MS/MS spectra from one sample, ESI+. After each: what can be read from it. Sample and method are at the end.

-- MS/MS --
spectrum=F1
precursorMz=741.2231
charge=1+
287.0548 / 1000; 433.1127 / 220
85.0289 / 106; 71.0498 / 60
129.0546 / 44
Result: Tentatively CC1OC(Oc2c(-c3ccc(O)cc3)oc3cc(OC4OC(CO)C(O)C(O)C4OC4OC(C)C(O)C(O)C4O)cc(O)c3c2=O)C(O)C(O)C1O or a related isomer (C33H40O19, [M+H]+). Class: Flavonoids. Estimated probability 0.53. Elutes at 3.9 min.
Candidates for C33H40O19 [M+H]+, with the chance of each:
Kaempferol-3-Glucoside-2''-Rhamnoside-7-Rhamnoside, CC1OC(Oc2cc(O)c3c(=O)c(OC4OC(CO)C(O)C(O)C4OC4OC(C)C(O)C(O)C4O)c(-c4ccc(O)cc4)oc3c2)C(O)C(O)C1O: 0.16
CC1OC(Oc2cc(O)c3c(=O)c(OC4OC(C)C(O)C(O)C4OC4OC(CO)C(O)C(O)C4O)c(-c4ccc(O)cc4)oc3c2)C(O)C(O)C1O: 0.10
CC1OC(Oc2c(-c3ccc(O)cc3)oc3cc(OC4OC(CO)C(O)C(O)C4OC4OC(C)C(O)C(O)C4O)cc(O)c3c2=O)C(O)C(O)C1O: 0.09
CC1OC(Oc2cc(O)c3c(=O)c(OC4OC(C)C(OC5OC(CO)C(O)C(O)C5O)C(O)C4O)c(-c4ccc(O)cc4)oc3c2)C(O)C(O)C1O: 0.08
not listed: 0.57
Annotated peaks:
m/z 71.0498 C4H7O+
m/z 85.0289 C4H5O2+
m/z 129.0546 C6H9O3+
m/z 287.0548 C15H11O6+
m/z 433.1127 C21H21O10+

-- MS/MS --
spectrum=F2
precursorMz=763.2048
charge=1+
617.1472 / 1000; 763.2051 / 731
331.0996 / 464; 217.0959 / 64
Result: Likely Kaempferol-3-O-robinoside-7-O-rhamnoside, CC1OC(OCC2OC(Oc3c(-c4ccc(O)cc4)oc4cc(OC5OC(C)C(O)C(O)C5O)cc(O)c4c3=O)C(O)C(O)C2O)C(O)C(O)C1O or a close isomer (C33H40O19, [M+Na]+). Class: Flavonoids. Estimated probability 0.78. Elutes at 3.9 min.
Candidates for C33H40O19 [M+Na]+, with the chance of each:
Kaempferol-3-O-robinoside-7-O-rhamnoside, CC1OC(OCC2OC(Oc3c(-c4ccc(O)cc4)oc4cc(OC5OC(C)C(O)C(O)C5O)cc(O)c4c3=O)C(O)C(O)C2O)C(O)C(O)C1O: 0.78
CC1OC(Oc2c(-c3ccc(O)cc3)oc3cc(OC4OC(CO)C(O)C(O)C4OC4OC(C)C(O)C(O)C4O)cc(O)c3c2=O)C(O)C(O)C1O: 0.08
Kaempferol-3-Glucoside-2''-Rhamnoside-7-Rhamnoside, CC1OC(Oc2cc(O)c3c(=O)c(OC4OC(CO)C(O)C(O)C4OC4OC(C)C(O)C(O)C4O)c(-c4ccc(O)cc4)oc3c2)C(O)C(O)C1O: 0.04
not listed: 0.10
Annotated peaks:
m/z 331.0996 C12H20NaO9+
m/z 617.1472 C27H30NaO15+
m/z 763.2051 precursor

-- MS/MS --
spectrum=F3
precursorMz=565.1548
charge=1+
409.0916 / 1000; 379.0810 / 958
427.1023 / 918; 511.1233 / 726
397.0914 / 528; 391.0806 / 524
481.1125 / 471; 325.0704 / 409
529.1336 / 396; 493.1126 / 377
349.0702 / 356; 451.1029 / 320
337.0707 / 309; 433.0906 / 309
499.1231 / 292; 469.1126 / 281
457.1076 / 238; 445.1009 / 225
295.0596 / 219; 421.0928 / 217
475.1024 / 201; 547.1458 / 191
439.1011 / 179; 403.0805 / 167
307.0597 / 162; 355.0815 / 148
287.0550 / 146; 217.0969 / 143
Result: Ion formula C26H29O14+; adduct and structure open. Class: Flavonoids. Estimated probability 1.00. Elutes at 3.9 min.
Annotated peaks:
m/z 287.0550 C15H11O6+
m/z 295.0596 C17H11O5+
m/z 307.0597 C18H11O5+
m/z 325.0704 C18H13O6+
m/z 337.0707 C19H13O6+
m/z 355.0815 C19H15O7+
m/z 397.0914 C21H17O8+
m/z 403.0805 C23H15O7+
m/z 421.0928 C23H17O8+
m/z 427.1023 C22H19O9+
m/z 433.0906 C24H17O8+
m/z 439.1011 C23H19O9+
m/z 451.1029 C24H19O9+
m/z 469.1126 C24H21O10+ (C2H8O4 lost)
m/z 475.1024 C26H19O9+ (H10O5 lost)
m/z 481.1125 C25H21O10+ (CH8O4 lost)
m/z 493.1126 C26H21O10+ (H8O4 lost)
m/z 499.1231 C25H23O11+ (CH6O3 lost)
m/z 511.1233 C26H23O11+ (3 H2O lost)
m/z 529.1336 C26H25O12+ (2 H2O lost)
m/z 547.1458 C26H27O13+ (H2O lost)

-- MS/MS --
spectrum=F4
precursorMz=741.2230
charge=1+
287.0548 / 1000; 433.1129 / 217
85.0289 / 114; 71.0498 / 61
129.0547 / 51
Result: Tentatively CC1OC(Oc2c(-c3ccc(O)cc3)oc3cc(OC4OC(CO)C(O)C(O)C4OC4OC(C)C(O)C(O)C4O)cc(O)c3c2=O)C(O)C(O)C1O or a related isomer (C33H40O19, [M+H]+). Class: Flavonoids. Estimated probability 0.53. Elutes at 3.9 min.
Candidates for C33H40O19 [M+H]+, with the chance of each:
Kaempferol-3-Glucoside-2''-Rhamnoside-7-Rhamnoside, CC1OC(Oc2cc(O)c3c(=O)c(OC4OC(CO)C(O)C(O)C4OC4OC(C)C(O)C(O)C4O)c(-c4ccc(O)cc4)oc3c2)C(O)C(O)C1O: 0.16
CC1OC(Oc2cc(O)c3c(=O)c(OC4OC(C)C(O)C(O)C4OC4OC(CO)C(O)C(O)C4O)c(-c4ccc(O)cc4)oc3c2)C(O)C(O)C1O: 0.10
CC1OC(Oc2c(-c3ccc(O)cc3)oc3cc(OC4OC(CO)C(O)C(O)C4OC4OC(C)C(O)C(O)C4O)cc(O)c3c2=O)C(O)C(O)C1O: 0.09
CC1OC(Oc2cc(O)c3c(=O)c(OC4OC(C)C(OC5OC(CO)C(O)C(O)C5O)C(O)C4O)c(-c4ccc(O)cc4)oc3c2)C(O)C(O)C1O: 0.08
not listed: 0.57
Annotated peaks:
m/z 71.0498 C4H7O+
m/z 85.0289 C4H5O2+
m/z 129.0547 C6H9O3+
m/z 287.0548 C15H11O6+
m/z 433.1129 C21H21O10+

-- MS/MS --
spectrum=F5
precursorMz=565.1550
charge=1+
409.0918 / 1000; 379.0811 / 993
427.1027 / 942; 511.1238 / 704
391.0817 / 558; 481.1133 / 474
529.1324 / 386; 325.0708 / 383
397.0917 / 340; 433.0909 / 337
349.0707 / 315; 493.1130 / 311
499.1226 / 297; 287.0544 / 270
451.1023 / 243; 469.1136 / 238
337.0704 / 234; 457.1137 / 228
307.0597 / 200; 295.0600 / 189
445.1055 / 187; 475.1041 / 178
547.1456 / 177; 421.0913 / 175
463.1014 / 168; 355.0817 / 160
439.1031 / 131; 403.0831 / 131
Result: Ion formula C26H29O14+; adduct and structure open. Class: Flavonoids. Estimated probability 1.00. Elutes at 3.9 min.
Annotated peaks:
m/z 287.0544 C15H11O6+
m/z 295.0600 C17H11O5+
m/z 307.0597 C18H11O5+
m/z 325.0708 C18H13O6+
m/z 337.0704 C19H13O6+
m/z 355.0817 C19H15O7+
m/z 397.0917 C21H17O8+
m/z 403.0831 C23H15O7+
m/z 421.0913 C23H17O8+
m/z 427.1027 C22H19O9+
m/z 433.0909 C24H17O8+
m/z 439.1031 C23H19O9+
m/z 451.1023 C24H19O9+
m/z 457.1137 C23H21O10+
m/z 463.1014 C25H19O9+
m/z 469.1136 C24H21O10+ (C2H8O4 lost)
m/z 475.1041 C26H19O9+ (H10O5 lost)
m/z 481.1133 C25H21O10+ (CH8O4 lost)
m/z 493.1130 C26H21O10+ (H8O4 lost)
m/z 499.1226 C25H23O11+ (CH6O3 lost)
m/z 511.1238 C26H23O11+ (3 H2O lost)
m/z 529.1324 C26H25O12+ (2 H2O lost)
m/z 547.1456 C26H27O13+ (H2O lost)

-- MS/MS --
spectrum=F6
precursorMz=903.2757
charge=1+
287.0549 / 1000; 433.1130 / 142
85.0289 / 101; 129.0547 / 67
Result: Tentatively CC1OC(OCC2OC(OC3C(Oc4c(-c5ccc(O)cc5)oc5cc(OC6OC(C)C(O)C(O)C6O)cc(O)c5c4=O)OC(CO)C(O)C3O)C(O)C(O)C2O)C(O)C(O)C1O or a related isomer (C39H50O24, [M+H]+). Class: Flavonoids. Estimated probability 0.53. Elutes at 3.9 min.
Candidates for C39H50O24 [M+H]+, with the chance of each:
CC1OC(Oc2c(-c3ccc(O)cc3)oc3cc(OC4OC(C)C(O)C(O)C4OC4OC(CO)C(O)C(O)C4OC4OC(CO)C(O)C(O)C4O)cc(O)c3c2=O)C(O)C(O)C1O: 0.13
CC1OC(OCC2OC(OC3C(Oc4c(-c5ccc(O)cc5)oc5cc(OC6OC(C)C(O)C(O)C6O)cc(O)c5c4=O)OC(CO)C(O)C3O)C(O)C(O)C2O)C(O)C(O)C1O: 0.08
CC1OC(OC2C(O)C(C)OC(Oc3cc(O)c4c(=O)c(OC5OC(COC6OC(CO)C(O)C(O)C6O)C(O)C(O)C5O)c(-c5ccc(O)cc5)oc4c3)C2O)C(O)C(O)C1O: 0.07
CC1OC(Oc2cc(O)c3c(=O)c(OC4OC(C)C(OC5OC(CO)C(O)C(O)C5O)C(O)C4O)c(-c4ccc(O)cc4)oc3c2)C(O)C(O)C1OC1OC(CO)C(O)C(O)C1O: 0.04
not listed: 0.68
Annotated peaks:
m/z 85.0289 C4H5O2+
m/z 129.0547 C6H9O3+
m/z 287.0549 C15H11O6+
m/z 433.1130 C21H21O10+

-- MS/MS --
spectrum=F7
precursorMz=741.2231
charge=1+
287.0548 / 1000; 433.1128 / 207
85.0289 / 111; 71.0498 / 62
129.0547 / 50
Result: Tentatively CC1OC(Oc2c(-c3ccc(O)cc3)oc3cc(OC4OC(CO)C(O)C(O)C4OC4OC(C)C(O)C(O)C4O)cc(O)c3c2=O)C(O)C(O)C1O or a related isomer (C33H40O19, [M+H]+). Class: Flavonoids. Estimated probability 0.53. Elutes at 3.9 min.
Candidates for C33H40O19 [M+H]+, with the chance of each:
Kaempferol-3-Glucoside-2''-Rhamnoside-7-Rhamnoside, CC1OC(Oc2cc(O)c3c(=O)c(OC4OC(CO)C(O)C(O)C4OC4OC(C)C(O)C(O)C4O)c(-c4ccc(O)cc4)oc3c2)C(O)C(O)C1O: 0.16
CC1OC(Oc2cc(O)c3c(=O)c(OC4OC(C)C(O)C(O)C4OC4OC(CO)C(O)C(O)C4O)c(-c4ccc(O)cc4)oc3c2)C(O)C(O)C1O: 0.10
CC1OC(Oc2c(-c3ccc(O)cc3)oc3cc(OC4OC(CO)C(O)C(O)C4OC4OC(C)C(O)C(O)C4O)cc(O)c3c2=O)C(O)C(O)C1O: 0.09
CC1OC(Oc2cc(O)c3c(=O)c(OC4OC(C)C(OC5OC(CO)C(O)C(O)C5O)C(O)C4O)c(-c4ccc(O)cc4)oc3c2)C(O)C(O)C1O: 0.08
not listed: 0.57
Annotated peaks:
m/z 71.0498 C4H7O+
m/z 85.0289 C4H5O2+
m/z 129.0547 C6H9O3+
m/z 287.0548 C15H11O6+
m/z 433.1128 C21H21O10+

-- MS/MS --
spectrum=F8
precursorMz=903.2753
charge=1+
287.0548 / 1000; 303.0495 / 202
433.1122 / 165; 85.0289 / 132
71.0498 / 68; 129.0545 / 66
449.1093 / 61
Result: Tentatively CC1OC(OCC2OC(OC3C(Oc4c(-c5ccc(O)cc5)oc5cc(OC6OC(C)C(O)C(O)C6O)cc(O)c5c4=O)OC(CO)C(O)C3O)C(O)C(O)C2O)C(O)C(O)C1O or a related isomer (C39H50O24, [M+H]+). Class: Flavonoids. Estimated probability 0.53. Elutes at 4.0 min.
Candidates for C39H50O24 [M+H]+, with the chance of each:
CC1OC(Oc2c(-c3ccc(O)cc3)oc3cc(OC4OC(C)C(O)C(O)C4OC4OC(CO)C(O)C(O)C4OC4OC(CO)C(O)C(O)C4O)cc(O)c3c2=O)C(O)C(O)C1O: 0.13
CC1OC(OCC2OC(OC3C(Oc4c(-c5ccc(O)cc5)oc5cc(OC6OC(C)C(O)C(O)C6O)cc(O)c5c4=O)OC(CO)C(O)C3O)C(O)C(O)C2O)C(O)C(O)C1O: 0.08
CC1OC(OC2C(O)C(C)OC(Oc3cc(O)c4c(=O)c(OC5OC(COC6OC(CO)C(O)C(O)C6O)C(O)C(O)C5O)c(-c5ccc(O)cc5)oc4c3)C2O)C(O)C(O)C1O: 0.07
CC1OC(Oc2cc(O)c3c(=O)c(OC4OC(C)C(OC5OC(CO)C(O)C(O)C5O)C(O)C4O)c(-c4ccc(O)cc4)oc3c2)C(O)C(O)C1OC1OC(CO)C(O)C(O)C1O: 0.04
not listed: 0.68
Annotated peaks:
m/z 71.0498 C4H7O+
m/z 85.0289 C4H5O2+
m/z 129.0545 C6H9O3+
m/z 287.0548 C15H11O6+
m/z 303.0495 C15H11O7+
m/z 433.1122 C21H21O10+
m/z 449.1093 C21H21O11+

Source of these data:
Organism or sample type: Acmispon argophyllus
Mass spectrometer: Orbitrap Fusion
This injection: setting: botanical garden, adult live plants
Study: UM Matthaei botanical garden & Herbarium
